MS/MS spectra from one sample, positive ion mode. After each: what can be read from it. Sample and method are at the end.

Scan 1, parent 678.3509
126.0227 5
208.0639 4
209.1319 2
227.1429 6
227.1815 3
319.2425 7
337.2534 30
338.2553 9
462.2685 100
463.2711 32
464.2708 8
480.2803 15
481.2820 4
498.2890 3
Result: Ion C32H56NO12S+, likely [M+H]+ of C32H55NO12S; structure open. Retention 4.1 min.

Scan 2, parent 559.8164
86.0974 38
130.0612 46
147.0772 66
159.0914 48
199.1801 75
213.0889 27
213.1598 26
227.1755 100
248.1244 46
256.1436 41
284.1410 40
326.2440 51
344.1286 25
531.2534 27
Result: Small ions: 159.0914 C10H11N2+, 147.0772 C5H11N2O3+. Possible markers: 159.0914 (tryptophan immonium). Retention 4.2 min.

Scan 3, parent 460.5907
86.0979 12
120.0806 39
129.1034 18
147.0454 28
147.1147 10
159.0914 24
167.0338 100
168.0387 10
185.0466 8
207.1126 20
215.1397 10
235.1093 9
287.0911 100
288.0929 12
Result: Unknown. Retention 4.3 min.

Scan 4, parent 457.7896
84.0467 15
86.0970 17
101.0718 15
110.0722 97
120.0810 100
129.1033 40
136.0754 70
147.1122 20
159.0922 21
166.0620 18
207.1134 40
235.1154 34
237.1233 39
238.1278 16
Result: Small ions: 159.0922 C10H11N2+, 86.0970 C5H12N+. Possible markers: 159.0922 (tryptophan immonium), 86.0970 (leucine or isoleucine immonium). Retention 4.3 min.

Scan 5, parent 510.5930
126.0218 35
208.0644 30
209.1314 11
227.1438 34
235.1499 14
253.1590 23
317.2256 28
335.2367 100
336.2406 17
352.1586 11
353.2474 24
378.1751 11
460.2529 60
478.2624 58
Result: Not annotated. Retention 4.3 min.

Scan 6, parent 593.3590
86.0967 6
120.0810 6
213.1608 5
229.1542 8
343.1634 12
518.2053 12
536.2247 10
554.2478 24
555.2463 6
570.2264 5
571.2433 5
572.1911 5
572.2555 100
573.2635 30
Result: Small ions: 86.0967 C5H12N+. Retention 4.3 min.

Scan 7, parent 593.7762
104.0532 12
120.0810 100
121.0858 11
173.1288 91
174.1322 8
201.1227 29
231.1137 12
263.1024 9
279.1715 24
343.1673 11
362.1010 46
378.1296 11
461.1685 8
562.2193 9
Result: Small ions: 173.1288 C8H17N2O2+. Retention 4.4 min.

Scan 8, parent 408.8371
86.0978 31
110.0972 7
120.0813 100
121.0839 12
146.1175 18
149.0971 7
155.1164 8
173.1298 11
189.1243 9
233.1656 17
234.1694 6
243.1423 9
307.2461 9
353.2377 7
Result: Small ions: 146.1175 C7H16NO2+, 110.0972 C7H12N+. Retention 4.4 min.

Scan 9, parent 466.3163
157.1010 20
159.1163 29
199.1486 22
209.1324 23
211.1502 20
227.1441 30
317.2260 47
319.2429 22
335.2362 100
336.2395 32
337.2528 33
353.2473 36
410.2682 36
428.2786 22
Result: Ion formula C26H44NO6+; adduct and structure open. Class: Steroids and steroid derivatives. Retention 4.4 min.
Annotated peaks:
  157.1010 C12H13+
  159.1163 C12H15+
  199.1486 C15H19+
  209.1324 C16H17+
  227.1441 C16H19O+
  317.2260 C24H29+
  319.2429 C24H31+
  337.2528 C24H33O+
  353.2473 C24H33O2+
  410.2682 C23H38O6+•

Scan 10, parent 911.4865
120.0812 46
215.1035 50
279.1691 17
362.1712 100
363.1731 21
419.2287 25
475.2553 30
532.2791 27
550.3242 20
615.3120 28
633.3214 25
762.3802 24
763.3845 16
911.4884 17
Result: Ion C45H67N8O12+, likely [M+H]+ of C45H66N8O12; structure open. Retention 4.5 min.
Annotated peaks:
  279.1691 C11H19N8O+
  362.1712 C18H24N3O5+
  633.3214 C25H45N8O11+
  762.3802 C36H54N6O12+•
  763.3845 C43H51N6O7+
  911.4884 precursor

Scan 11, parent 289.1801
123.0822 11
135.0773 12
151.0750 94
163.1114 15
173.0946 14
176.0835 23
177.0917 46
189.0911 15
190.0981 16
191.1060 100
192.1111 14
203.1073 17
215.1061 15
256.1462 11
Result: Ion C18H25O3+, likely [M+H]+ of C18H24O3; structure open. Retention 4.6 min.
Annotated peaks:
  151.0750 C9H11O2+
  163.1114 C11H15O+
  176.0835 C11H12O2+•
  177.0917 C11H13O2+
  189.0911 C12H13O2+
  203.1073 C13H15O2+ (loss of C5H10O)
  215.1061 C14H15O2+ (loss of C4H10O)
  256.1462 C17H20O2+•

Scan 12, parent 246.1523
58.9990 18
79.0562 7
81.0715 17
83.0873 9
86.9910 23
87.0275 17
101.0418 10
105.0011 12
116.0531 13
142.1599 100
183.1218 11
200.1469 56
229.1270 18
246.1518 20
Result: Tentatively 2-octyl-1,3-thiazolidine-4-carboxylic acid, CCCCCCCCC1NC(C(=O)O)CS1 (C12H23NO2S, [M+H]+). This scan alone may not settle the call. Retention 4.6 min.
Ranked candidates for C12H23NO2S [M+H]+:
  2-octyl-1,3-thiazolidine-4-carboxylic acid, CCCCCCCCC1NC(C(=O)O)CS1: 0.65
  other: 0.35
Annotated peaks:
  86.9910 C3H3OS+
  101.0418 C5H9S+
  105.0011 C3H5O2S+
  116.0531 C5H10NS+
  142.1599 C9H20N+
  200.1469 C11H22NS+ (loss of CH2O2)
  229.1270 C12H21O2S+ (loss of NH3)
  246.1518 precursor

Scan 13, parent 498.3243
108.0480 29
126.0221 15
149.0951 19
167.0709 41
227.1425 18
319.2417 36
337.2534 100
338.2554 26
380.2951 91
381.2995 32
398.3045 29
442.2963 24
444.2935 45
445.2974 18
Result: Tentatively CC(CCC(=O)NCCS(C)=O)C1CCC2C3C(O)CC4CC(O)CCC4(C)C3CC(O)C12C (C27H47NO5S, [M+H]+). Retention 4.6 min.
Ranked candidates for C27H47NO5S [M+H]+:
  CC(CCC(=O)NCCS(C)=O)C1CCC2C3C(O)CC4CC(O)CCC4(C)C3CC(O)C12C: 0.54
  other: 0.46
Annotated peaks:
  108.0480 C3H10NOS+
  126.0221 C2H8NO3S+
  167.0709 C9H11O3+
  319.2417 C24H31+
  337.2534 C24H33O+
  380.2951 C26H38NO+
  444.2935 C27H42NO2S+ (loss of 3 H2O)

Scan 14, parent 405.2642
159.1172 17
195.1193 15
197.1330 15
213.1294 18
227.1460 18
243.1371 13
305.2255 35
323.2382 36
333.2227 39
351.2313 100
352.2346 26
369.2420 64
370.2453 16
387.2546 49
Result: Ion C24H37O5+, likely [M+H]+ of C24H36O5; structure open. Retention 4.6 min.

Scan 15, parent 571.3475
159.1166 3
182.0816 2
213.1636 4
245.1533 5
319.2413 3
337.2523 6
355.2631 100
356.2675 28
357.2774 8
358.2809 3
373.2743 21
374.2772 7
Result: Ion formula C30H51O10+; adduct and structure open. Much of the strong signal is not assigned to this ion. Retention 4.7 min.

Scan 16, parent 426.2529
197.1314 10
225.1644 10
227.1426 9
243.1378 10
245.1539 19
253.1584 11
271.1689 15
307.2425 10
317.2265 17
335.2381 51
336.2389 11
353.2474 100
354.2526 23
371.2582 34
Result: Unknown. Retention 4.9 min.

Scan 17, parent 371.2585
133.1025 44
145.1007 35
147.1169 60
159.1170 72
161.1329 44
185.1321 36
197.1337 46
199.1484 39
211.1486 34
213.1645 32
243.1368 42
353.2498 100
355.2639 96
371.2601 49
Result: Ion formula C24H35O3+; adduct and structure open. Class: Steroids and steroid derivatives. May be an in-source fragment. Retention 4.9 min.
Annotated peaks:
  145.1007 C11H13+
  147.1169 C11H15+
  159.1170 C12H15+
  161.1329 C12H17+
  185.1321 C14H17+
  197.1337 C15H17+
  199.1484 C15H19+
  211.1486 C16H19+
  213.1645 C16H21+
  371.2601 precursor

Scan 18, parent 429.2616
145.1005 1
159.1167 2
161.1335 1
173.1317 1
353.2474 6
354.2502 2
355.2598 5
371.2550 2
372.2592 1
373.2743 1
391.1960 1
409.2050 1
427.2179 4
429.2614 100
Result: Ion formula C24H38NaO5+; adduct and structure open. Retention 5.1 min.

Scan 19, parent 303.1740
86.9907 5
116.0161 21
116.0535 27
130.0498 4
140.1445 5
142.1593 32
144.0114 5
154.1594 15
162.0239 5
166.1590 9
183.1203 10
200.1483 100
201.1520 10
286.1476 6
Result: Ion formula C14H27N2O3S+; adduct and structure open. Class: Carboxylic acids and derivatives. Retention 5.1 min.
Annotated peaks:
  86.9907 C3H3OS+
  116.0161 C4H6NOS+
  116.0535 C5H10NS+
  130.0498 C5H8NO3+
  140.1445 C9H18N+
  142.1593 C9H20N+
  144.0114 C5H6NO2S+
  154.1594 C10H20N+
  166.1590 C11H20N+
  183.1203 C11H19S+
  286.1476 C14H24NO3S+ (loss of NH3)

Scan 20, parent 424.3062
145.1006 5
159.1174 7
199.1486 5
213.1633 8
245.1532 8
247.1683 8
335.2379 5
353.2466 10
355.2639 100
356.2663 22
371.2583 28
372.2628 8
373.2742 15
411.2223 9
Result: Ion formula probably C24H42NO5+. Retention 5.2 min.

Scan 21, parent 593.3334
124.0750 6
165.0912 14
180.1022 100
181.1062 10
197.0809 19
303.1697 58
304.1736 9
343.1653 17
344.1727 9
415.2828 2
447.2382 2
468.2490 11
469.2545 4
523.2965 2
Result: Tentatively Urobilinogen, CCC1=C(C)C(Cc2[nH]c(Cc3[nH]c(CC4NC(=O)C(C)=C4CC)c(C)c3CCC(=O)O)c(CCC(=O)O)c2C)NC1=O (C33H44N4O6, [M+H]+). Class: Tetrapyrroles and derivatives. Retention 5.3 min.
Ranked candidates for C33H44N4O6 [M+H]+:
  Urobilinogen, CCC1=C(C)C(Cc2[nH]c(Cc3[nH]c(CC4NC(=O)C(C)=C4CC)c(C)c3CCC(=O)O)c(CCC(=O)O)c2C)NC1=O: 0.63
  CCC1=C(C)C(Cc2[nH]c(Cc3[nH]c(CC4NC(=O)C(CC)=C4C)c(C)c3CCC(=O)O)c(CCC(=O)O)c2C)NC1=O: 0.06
  other: 0.31
Annotated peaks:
  124.0750 C7H10NO+
  165.0912 C10H13O2+
  180.1022 C10H14NO2+
  197.0809 C10H13O4+
  343.1653 C19H23N2O4+
  468.2490 C26H34N3O5+

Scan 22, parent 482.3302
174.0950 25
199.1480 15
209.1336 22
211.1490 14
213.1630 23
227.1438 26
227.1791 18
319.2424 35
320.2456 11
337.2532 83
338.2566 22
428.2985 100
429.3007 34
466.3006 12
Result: Tentatively CSCCNC(=O)CCC(C)C1CCC2C3C(O)CC4CC(O)CCC4(C)C3CC(O)C12C (C27H47NO4S, [M+H]+). Retention 5.4 min.
Ranked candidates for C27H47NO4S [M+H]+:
  CSCCNC(=O)CCC(C)C1CCC2C3C(O)CC4CC(O)CCC4(C)C3CC(O)C12C: 0.52
  CSCCNC(=O)CCC(C)C1CCC2C3C(O)C(O)C4CC(O)CCC4(C)C3CCC12C: 0.09
  other: 0.39
Annotated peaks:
  174.0950 C8H16NOS+
  199.1480 C15H19+
  209.1336 C16H17+
  211.1490 C16H19+
  227.1438 C16H19O+
  227.1791 C17H23+
  319.2424 C24H31+
  337.2532 C24H33O+
  428.2985 C27H42NOS+ (loss of 3 H2O)
  466.3006 C26H44NO4S+ (loss of CH4)

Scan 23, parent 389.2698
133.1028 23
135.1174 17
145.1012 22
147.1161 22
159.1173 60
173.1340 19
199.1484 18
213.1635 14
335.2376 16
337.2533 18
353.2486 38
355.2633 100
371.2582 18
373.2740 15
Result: Ion formula C24H37O4+; adduct and structure open. Class: Steroids and steroid derivatives. Retention 5.5 min.
Annotated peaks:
  135.1174 C10H15+
  145.1012 C11H13+
  159.1173 C12H15+
  199.1484 C15H19+
  213.1635 C16H21+
  335.2376 C24H31O+ (loss of 3 H2O)
  353.2486 C24H33O2+ (loss of 2 H2O)
  371.2582 C24H35O3+ (loss of H2O)

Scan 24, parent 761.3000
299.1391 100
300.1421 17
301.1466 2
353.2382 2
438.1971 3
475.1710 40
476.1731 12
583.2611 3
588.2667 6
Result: Tentatively Bilirubin glucuronide, C=CC1=C(C)C(=Cc2[nH]c(Cc3[nH]c(C=C4NC(=O)C(C)=C4C=C)c(C)c3CCC(=O)O)c(CCC(=O)OC3OC(C(=O)O)C(O)C(O)C3O)c2C)NC1=O or a related isomer (C39H44N4O12, [M+H]+). Class: Tetrapyrroles and derivatives. Retention 5.5 min.
Ranked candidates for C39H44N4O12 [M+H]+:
  Bilirubin glucuronide, C=CC1=C(C)C(=Cc2[nH]c(Cc3[nH]c(C=C4NC(=O)C(C)=C4C=C)c(C)c3CCC(=O)O)c(CCC(=O)OC3OC(C(=O)O)C(O)C(O)C3O)c2C)NC1=O: 0.23
  mono(glucosyluronic acid)bilirubin, C=CC1=C(C)C(=Cc2[nH]c(Cc3[nH]c(C=C4NC(=O)C(C)=C4C=C)c(C)c3CCC(=O)OC3OC(C(=O)O)C(O)C(O)C3O)c(CCC(=O)O)c2C)NC1=O: 0.21
  C=CC1=C(C)C(=Cc2[nH]c(Cc3[nH]c(C=C4NC(=O)C(C)=C4C=C)c(C)c3CCC(=O)O)c(CCC(=O)OC3C(O)C(O)OC(C(=O)O)C3O)c2C)NC1=O: 0.03
  C=CC1=C(C)C(=Cc2[nH]c(Cc3[nH]c(C=C4NC(=O)C(C)=C4C=C)c(C)c3CCC(=O)O)c(CCC(=O)OC3C(O)OC(C(=O)O)C(O)C3O)c2C)NC1=O: 0.03
  other: 0.50
Annotated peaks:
  299.1391 C17H19N2O3+
  475.1710 C23H27N2O9+

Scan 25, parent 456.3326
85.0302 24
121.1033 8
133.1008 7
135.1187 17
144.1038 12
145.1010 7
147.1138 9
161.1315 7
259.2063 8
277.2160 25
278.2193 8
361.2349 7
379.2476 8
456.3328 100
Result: Ion formula C25H46NO6+; adduct and structure open. This scan alone may not settle the call. Retention 5.5 min.

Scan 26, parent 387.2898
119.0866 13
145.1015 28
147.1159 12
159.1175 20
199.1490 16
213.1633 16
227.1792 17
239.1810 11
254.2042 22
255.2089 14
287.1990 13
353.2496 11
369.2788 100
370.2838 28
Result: Likely Cholic Acid, Methyl Ester, COC(=O)CCC(C)C1CCC2C3C(O)CC4CC(O)CCC4(C)C3CC(O)C12C (C25H42O5, [M+H-2H2O]+). Class: Steroids and steroid derivatives. Retention 5.5 min.
Ranked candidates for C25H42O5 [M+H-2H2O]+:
  Cholic Acid, Methyl Ester, COC(=O)CCC(C)C1CCC2C3C(O)CC4CC(O)CCC4(C)C3CC(O)C12C: 0.89
  other: 0.11
Annotated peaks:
  119.0866 C9H11+
  145.1015 C11H13+
  159.1175 C12H15+
  199.1490 C15H19+
  213.1633 C16H21+
  227.1792 C17H23+
  254.2042 C19H26+•
  369.2788 C25H37O2+ (loss of H2O)

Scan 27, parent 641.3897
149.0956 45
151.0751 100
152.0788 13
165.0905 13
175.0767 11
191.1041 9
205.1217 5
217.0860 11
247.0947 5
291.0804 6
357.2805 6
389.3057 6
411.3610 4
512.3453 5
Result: Ion formula probably C34H57O11+. This ion alone may not settle the call. Retention 5.9 min.
Annotated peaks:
  149.0956 C10H13O+
  151.0751 C9H11O2+
  165.0905 C10H13O2+
  175.0767 C11H11O2+
  217.0860 C13H13O3+
  357.2805 C24H37O2+
  389.3057 C25H41O3+

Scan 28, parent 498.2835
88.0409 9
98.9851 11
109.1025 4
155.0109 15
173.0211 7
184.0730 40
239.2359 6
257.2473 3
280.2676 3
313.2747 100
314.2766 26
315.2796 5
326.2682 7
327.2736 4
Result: Probably LPS 16:0, C22H44NO9P, as [M+H]+. Retention 6.3 min.
Annotated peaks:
  98.9851 H4O4P+
  155.0109 C3H8O5P+
  173.0211 C3H10O6P+
  184.0730 C5H15NO4P+
  313.2747 C19H37O3+

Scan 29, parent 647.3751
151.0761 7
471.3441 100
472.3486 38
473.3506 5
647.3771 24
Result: Ion C34H56NaO10+, likely [M+Na]+ of C34H56O10; structure open. Retention 6.4 min.
Annotated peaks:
  151.0761 C9H11O2+
  471.3441 C28H48NaO4+
  647.3771 precursor

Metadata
Source: Mus musculus
MS platform: impact
Study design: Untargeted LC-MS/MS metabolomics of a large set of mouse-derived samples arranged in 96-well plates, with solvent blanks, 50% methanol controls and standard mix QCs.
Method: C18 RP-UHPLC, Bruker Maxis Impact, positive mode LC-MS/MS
